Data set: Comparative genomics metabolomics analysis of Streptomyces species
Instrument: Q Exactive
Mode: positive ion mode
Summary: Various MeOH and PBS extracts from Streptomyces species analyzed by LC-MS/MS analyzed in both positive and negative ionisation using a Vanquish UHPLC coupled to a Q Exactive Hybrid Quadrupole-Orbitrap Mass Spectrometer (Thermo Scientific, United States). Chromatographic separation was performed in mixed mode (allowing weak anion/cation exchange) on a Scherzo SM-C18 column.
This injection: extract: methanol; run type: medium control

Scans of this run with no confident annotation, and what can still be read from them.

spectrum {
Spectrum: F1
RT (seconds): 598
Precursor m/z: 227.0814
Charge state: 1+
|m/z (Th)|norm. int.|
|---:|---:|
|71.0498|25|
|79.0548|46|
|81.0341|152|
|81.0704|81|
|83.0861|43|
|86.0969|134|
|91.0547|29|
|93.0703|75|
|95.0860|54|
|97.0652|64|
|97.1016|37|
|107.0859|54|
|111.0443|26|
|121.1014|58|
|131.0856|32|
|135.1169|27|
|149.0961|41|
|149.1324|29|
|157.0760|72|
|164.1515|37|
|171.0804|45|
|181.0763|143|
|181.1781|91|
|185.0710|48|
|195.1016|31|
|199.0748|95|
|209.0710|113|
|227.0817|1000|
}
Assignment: Mass differences fit H2O to 209.0710, C2H2O to 185.0710, CH2O2 to 181.0763. Assigned ions: 209.0710 C13H9N2O+, 181.0763 C12H9N2+, 157.0760 C10H9N2+, 81.0341 C5H5O+. C13H11N2O2+; most likely C13H10N2O2 as [M+H]+. No structure assigned.

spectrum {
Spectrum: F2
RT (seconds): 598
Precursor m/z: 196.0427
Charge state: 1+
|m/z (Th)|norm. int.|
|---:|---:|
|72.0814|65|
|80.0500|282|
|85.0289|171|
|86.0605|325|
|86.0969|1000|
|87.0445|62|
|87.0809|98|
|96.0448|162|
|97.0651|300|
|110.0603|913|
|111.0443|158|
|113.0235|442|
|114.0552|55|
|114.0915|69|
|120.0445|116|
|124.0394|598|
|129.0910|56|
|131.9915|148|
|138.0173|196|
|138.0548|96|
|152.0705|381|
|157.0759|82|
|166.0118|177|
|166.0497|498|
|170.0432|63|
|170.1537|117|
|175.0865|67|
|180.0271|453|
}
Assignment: Small ions: 124.0394 C6H6NO2+, 110.0603 C6H8NO+, 97.0651 C6H9O+.

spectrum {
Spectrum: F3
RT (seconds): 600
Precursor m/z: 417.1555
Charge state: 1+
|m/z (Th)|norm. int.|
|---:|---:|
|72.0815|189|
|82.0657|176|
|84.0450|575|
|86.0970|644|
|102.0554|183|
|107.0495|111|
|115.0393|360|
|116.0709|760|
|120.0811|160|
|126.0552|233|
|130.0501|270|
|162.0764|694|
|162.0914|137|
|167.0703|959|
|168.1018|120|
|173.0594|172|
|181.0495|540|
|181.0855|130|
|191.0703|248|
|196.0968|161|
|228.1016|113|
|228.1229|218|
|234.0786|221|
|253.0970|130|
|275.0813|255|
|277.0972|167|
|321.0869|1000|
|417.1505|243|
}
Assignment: Formula candidates: C23H21N4O4+ 0.60. If C23H21N4O4+: main product ions: 321.0869 C18H13N2O4+, 167.0703 C9H11O3+, 162.0764 C6H12NO4+, 116.0709 C5H10NO2+, 86.0970 C5H12N+, 84.0450 C4H6NO+.

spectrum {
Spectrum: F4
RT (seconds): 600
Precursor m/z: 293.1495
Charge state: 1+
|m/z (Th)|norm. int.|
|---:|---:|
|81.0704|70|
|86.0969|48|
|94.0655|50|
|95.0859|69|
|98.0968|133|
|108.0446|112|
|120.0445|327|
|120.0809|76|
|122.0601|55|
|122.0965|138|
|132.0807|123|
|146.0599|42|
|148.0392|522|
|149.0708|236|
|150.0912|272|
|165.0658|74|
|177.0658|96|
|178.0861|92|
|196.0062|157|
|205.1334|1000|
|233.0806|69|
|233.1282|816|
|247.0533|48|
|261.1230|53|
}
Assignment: Mass differences fit C2H4O2 to 233.1282. Best ion formula, uncertain: C15H21N2O4+. (p = 0.65)

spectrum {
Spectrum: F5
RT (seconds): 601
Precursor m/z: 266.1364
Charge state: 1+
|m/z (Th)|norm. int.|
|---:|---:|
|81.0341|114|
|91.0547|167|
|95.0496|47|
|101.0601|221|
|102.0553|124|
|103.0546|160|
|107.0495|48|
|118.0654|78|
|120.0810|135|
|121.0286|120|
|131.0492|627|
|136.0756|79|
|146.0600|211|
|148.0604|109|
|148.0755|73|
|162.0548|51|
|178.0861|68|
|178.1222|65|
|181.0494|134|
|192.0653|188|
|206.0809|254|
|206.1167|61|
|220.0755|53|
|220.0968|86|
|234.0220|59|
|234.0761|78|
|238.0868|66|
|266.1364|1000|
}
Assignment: Small ions: 102.0553 C4H8NO2+, 101.0601 C5H9O2+, 81.0341 C5H5O+.

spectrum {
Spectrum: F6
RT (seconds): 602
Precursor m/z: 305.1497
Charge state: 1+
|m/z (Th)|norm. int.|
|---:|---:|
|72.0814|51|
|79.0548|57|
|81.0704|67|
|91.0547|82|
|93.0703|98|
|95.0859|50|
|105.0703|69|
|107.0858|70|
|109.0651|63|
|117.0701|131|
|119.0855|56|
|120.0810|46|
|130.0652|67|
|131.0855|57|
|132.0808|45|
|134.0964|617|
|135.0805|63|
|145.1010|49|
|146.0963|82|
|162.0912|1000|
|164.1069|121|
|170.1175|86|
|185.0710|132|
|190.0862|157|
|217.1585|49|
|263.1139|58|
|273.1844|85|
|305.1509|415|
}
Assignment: Assigned ions: 190.0862 C11H12NO2+, 185.0710 C11H9N2O+, 162.0912 C10H12NO+, 134.0964 C9H12N+. Best ion formula, uncertain: C16H21N2O4+. (p = 0.70)

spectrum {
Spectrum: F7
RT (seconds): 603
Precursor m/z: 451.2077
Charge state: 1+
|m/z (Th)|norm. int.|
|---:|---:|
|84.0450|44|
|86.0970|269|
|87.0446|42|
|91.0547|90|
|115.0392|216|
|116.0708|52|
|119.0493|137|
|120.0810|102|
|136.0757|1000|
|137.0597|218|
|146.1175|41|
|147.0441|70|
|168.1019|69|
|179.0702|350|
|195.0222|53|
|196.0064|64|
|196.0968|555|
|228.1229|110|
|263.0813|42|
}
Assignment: Assigned ions: 196.0968 C10H14NO3+, 179.0702 C10H11O3+, 136.0757 C8H10NO+, 86.0970 C5H12N+. Best ion formula, uncertain: C22H31N2O8+. (p = 0.58)

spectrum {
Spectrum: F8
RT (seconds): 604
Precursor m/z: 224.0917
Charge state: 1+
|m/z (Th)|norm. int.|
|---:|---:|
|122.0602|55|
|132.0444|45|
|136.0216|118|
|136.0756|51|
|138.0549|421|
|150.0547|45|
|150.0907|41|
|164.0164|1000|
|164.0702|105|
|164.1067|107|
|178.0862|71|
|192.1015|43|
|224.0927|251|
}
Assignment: Mass differences fit C2H4O2 to 164.0702. Fragment formulas: 178.0862 C10H12NO2+, 164.0702 C9H10NO2+, 138.0549 C7H8NO2+. C11H14NO4+; most likely C11H13NO4 as [M+H]+. No structure assigned. Much of the strong signal is not assigned to this ion.

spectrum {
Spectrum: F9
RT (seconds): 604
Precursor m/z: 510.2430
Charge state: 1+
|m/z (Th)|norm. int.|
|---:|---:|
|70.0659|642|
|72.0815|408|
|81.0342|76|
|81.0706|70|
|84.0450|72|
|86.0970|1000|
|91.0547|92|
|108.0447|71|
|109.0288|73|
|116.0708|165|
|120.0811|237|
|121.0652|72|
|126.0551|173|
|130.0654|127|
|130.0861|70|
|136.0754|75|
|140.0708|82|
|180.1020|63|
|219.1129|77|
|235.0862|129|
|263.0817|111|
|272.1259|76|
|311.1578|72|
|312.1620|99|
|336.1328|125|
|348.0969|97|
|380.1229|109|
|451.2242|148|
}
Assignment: Small ions: 126.0551 C6H8NO2+, 120.0811 C8H10N+, 86.0970 C5H12N+.

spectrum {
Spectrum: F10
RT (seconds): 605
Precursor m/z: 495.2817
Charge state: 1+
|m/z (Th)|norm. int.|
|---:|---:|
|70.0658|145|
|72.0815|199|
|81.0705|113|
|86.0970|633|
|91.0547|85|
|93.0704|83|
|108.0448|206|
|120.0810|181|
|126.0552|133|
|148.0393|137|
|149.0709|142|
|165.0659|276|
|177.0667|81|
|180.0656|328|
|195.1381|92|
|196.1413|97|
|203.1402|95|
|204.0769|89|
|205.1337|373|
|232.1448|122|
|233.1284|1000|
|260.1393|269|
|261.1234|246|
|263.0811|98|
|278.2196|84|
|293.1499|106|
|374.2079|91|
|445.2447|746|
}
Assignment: Small ions: 120.0810 C8H10N+, 108.0448 C6H6NO+, 86.0970 C5H12N+. Formula candidates: C24H39N4O7+ 0.10.

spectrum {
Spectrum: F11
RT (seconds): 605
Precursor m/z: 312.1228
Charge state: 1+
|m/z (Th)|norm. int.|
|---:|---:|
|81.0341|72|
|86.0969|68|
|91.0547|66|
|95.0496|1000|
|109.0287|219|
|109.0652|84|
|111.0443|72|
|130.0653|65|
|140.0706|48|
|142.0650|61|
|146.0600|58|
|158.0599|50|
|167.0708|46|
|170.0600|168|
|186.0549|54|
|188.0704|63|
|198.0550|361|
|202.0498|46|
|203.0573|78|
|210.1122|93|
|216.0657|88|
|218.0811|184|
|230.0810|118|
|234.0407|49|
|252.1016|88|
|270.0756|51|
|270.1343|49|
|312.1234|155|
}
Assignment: Fragments: 230.0810 C13H12NO3+, 218.0811 C12H12NO3+, 198.0550 C12H8NO2+, 170.0600 C11H8NO+, 109.0287 C6H5O2+, 95.0496 C6H7O+. C18H18NO4+; most likely C18H17NO4 as [M+H]+. No structure assigned. (p = 0.81).
Possible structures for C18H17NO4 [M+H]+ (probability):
- 5-methoxy-1,2-dimethyl-3-(phenoxymethyl)indole-4,7-dione, COC1=CC(=O)c2c(c(COc3ccccc3)c(C)n2C)C1=O: 0.14
- other: 0.86

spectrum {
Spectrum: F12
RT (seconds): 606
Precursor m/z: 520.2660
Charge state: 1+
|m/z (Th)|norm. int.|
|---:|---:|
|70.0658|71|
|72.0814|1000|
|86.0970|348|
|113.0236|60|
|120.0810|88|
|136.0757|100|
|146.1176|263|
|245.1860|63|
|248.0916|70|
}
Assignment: Small ions: 146.1176 C7H16NO2+, 136.0757 C8H10NO+, 86.0970 C5H12N+.

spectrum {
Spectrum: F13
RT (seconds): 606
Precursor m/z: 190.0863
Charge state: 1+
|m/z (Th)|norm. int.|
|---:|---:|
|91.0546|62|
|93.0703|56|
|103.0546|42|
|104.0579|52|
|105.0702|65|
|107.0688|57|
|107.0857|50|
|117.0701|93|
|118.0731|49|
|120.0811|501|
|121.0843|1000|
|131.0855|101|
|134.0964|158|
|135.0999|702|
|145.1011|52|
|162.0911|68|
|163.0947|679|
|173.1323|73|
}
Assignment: Main product ions: 162.0911 C10H12NO+, 134.0964 C9H12N+, 131.0855 C10H11+, 120.0811 C8H10N+, 117.0701 C9H9+, 105.0702 C8H9+. Best ion formula, uncertain: C11H12NO2+. Much of the strong signal is not assigned to this ion.

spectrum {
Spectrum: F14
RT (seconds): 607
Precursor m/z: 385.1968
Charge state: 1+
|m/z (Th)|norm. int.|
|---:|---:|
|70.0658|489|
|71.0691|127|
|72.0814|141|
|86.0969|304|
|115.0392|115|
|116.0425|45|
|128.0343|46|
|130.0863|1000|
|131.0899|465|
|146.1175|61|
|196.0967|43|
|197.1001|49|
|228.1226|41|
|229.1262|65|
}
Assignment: Fragment formulas: 130.0863 C6H12NO2+, 86.0969 C5H12N+, 70.0658 C4H8N+. Best ion formula, uncertain: C18H29N2O7+. (p = 0.60)

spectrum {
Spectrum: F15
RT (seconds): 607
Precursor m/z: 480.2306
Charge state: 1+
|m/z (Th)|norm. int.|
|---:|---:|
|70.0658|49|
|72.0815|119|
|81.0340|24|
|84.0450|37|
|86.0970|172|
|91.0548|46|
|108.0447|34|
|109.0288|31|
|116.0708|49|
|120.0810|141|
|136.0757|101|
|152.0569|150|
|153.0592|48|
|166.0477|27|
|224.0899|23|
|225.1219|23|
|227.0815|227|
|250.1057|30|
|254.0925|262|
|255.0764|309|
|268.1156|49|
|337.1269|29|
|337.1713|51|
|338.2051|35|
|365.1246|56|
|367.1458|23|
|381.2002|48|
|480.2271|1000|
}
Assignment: Small ions: 136.0757 C8H10NO+, 120.0810 C8H10N+, 86.0970 C5H12N+.

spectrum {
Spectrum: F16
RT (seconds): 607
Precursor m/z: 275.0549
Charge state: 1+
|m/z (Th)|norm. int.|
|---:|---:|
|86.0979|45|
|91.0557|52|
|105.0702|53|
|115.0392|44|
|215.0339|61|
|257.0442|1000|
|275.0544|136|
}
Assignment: Mass differences fit H2O to 257.0442. Main product ions: 257.0442 C14H9O5+, 215.0339 C12H7O4+. C14H11O6+; most likely C14H10O6 as [M+H]+. No structure assigned. (p = 0.82)

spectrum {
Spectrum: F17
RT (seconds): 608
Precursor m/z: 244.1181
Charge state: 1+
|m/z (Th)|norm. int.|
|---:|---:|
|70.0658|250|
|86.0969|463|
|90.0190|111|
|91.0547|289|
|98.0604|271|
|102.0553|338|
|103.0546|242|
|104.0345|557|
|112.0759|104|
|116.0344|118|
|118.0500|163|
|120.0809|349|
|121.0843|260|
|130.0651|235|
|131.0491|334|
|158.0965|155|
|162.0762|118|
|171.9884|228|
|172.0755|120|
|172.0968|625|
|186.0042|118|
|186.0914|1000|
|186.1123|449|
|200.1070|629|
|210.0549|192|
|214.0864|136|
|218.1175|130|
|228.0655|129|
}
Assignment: Mass differences fit C5H8O4 to 112.0759, C6H10O4 to 98.0604. Small ions: 172.0968 C8H14NO3+, 104.0345 C3H6NO3+, 86.0969 C5H12N+.

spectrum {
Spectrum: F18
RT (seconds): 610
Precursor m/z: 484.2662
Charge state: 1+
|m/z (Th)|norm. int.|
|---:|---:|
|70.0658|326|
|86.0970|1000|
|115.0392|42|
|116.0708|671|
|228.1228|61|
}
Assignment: Small ions: 116.0708 C5H10NO2+, 86.0970 C5H12N+.

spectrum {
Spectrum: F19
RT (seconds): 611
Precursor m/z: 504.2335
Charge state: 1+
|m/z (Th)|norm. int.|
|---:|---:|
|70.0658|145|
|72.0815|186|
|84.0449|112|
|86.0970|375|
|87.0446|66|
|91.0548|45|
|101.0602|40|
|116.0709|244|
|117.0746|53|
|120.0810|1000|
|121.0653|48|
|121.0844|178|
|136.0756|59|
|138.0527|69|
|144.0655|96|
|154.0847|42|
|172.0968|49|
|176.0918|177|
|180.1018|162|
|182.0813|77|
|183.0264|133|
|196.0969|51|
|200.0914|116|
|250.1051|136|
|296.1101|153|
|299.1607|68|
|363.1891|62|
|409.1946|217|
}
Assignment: Small ions: 120.0810 C8H10N+, 116.0709 C5H10NO2+, 86.0970 C5H12N+.
